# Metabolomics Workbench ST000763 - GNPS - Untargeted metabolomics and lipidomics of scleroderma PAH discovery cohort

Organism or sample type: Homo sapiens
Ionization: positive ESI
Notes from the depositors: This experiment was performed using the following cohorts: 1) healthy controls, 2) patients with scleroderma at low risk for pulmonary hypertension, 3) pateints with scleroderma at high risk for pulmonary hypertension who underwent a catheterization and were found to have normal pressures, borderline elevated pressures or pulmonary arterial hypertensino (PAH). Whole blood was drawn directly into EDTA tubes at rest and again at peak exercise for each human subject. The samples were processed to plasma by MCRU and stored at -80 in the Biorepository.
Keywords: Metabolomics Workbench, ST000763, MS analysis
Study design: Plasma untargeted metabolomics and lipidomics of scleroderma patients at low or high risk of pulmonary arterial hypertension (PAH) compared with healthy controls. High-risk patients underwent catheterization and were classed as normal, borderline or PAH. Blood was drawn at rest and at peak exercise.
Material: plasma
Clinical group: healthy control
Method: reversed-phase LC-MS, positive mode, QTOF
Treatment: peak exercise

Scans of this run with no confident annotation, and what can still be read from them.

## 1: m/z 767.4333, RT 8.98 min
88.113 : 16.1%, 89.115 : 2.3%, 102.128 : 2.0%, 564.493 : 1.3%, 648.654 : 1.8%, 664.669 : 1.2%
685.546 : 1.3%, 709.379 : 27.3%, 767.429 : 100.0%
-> Small ions: 102.128 C6H16N+, 88.113 C5H14N+.

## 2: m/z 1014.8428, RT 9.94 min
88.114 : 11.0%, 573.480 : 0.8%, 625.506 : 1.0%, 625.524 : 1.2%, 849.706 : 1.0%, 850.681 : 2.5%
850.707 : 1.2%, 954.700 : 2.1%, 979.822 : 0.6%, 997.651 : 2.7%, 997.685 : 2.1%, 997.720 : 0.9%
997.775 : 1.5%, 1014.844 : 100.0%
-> Ion formula probably C66H112NO6+. This scan alone may not settle the call.

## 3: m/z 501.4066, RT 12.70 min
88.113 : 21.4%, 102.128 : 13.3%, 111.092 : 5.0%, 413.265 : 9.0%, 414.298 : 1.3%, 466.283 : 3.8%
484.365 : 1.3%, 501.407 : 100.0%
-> Small ions: 111.092 C6H11N2+, 102.128 C6H16N+, 88.113 C5H14N+.

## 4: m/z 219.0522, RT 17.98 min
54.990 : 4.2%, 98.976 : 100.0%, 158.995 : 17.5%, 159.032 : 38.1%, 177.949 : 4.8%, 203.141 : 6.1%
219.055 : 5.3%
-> Reads as metal adduct ion.
